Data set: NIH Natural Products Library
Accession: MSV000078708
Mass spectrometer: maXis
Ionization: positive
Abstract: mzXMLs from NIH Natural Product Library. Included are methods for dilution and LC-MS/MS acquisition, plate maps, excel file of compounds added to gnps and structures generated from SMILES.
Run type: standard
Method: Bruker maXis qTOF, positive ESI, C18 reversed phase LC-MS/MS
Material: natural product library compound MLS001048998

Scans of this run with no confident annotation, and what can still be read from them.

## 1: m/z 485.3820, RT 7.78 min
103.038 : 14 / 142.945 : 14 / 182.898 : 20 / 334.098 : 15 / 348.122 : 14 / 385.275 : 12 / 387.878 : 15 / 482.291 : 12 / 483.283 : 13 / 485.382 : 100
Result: Small ions: 103.038 C4H7O3+.

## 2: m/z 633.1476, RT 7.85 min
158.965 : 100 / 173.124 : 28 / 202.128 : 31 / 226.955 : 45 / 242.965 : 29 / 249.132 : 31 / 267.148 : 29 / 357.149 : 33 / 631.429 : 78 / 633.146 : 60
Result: Best ion formula, uncertain: C27H30NaO16+. This scan alone may not settle the call. Much of the strong signal is not assigned to this ion.

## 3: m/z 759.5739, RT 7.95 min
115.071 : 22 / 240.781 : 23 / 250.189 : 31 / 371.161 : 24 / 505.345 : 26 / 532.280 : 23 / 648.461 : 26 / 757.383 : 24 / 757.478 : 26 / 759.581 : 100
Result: Best ion formula, uncertain: C44H80NaO8+. This scan alone may not settle the call. Much of the strong signal is not assigned to this ion.

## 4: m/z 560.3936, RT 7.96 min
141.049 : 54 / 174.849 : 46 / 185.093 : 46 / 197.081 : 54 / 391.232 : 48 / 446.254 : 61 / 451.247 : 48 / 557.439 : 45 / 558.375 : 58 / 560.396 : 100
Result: Best ion formula, uncertain: C31H55NNaO6+. This scan alone may not settle the call.

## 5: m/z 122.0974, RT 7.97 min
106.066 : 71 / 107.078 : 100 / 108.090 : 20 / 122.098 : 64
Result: Best ion formula, uncertain: C8H12N+.

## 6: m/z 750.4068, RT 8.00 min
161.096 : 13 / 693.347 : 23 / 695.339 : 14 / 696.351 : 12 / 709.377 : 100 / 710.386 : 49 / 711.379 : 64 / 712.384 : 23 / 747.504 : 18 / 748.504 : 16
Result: Candidate ion formulas, none certain: C39H60NO13+ (68% of fragment height).

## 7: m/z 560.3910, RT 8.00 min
163.117 : 63 / 236.128 : 63 / 254.145 : 67 / 305.174 : 62 / 388.243 : 100 "C21H35NNaO4+" / 448.265 : 75 "C23H39NNaO6+" / 498.354 : 54 / 501.368 : 86 / 558.378 : 72 / 560.392 : 56 "precursor"
Result: C31H55NNaO6+; most likely C31H55NO6 as [M+Na]+. No structure assigned. This scan alone may not settle the call. Estimated probability 0.78.

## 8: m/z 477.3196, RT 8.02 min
107.055 : 10 / 125.061 : 44 "C7H9O2+" / 135.044 : 43 "C8H7O2+" / 153.054 : 100 / 171.066 : 33 "C8H11O4+" / 235.047 : 19 / 305.176 : 20 "C16H26NaO4+" / 365.193 : 19 "C18H30NaO6+" / 475.318 : 12 / 477.323 : 35
Result: Best ion formula, uncertain: C26H46NaO6+. Estimated probability 0.66.
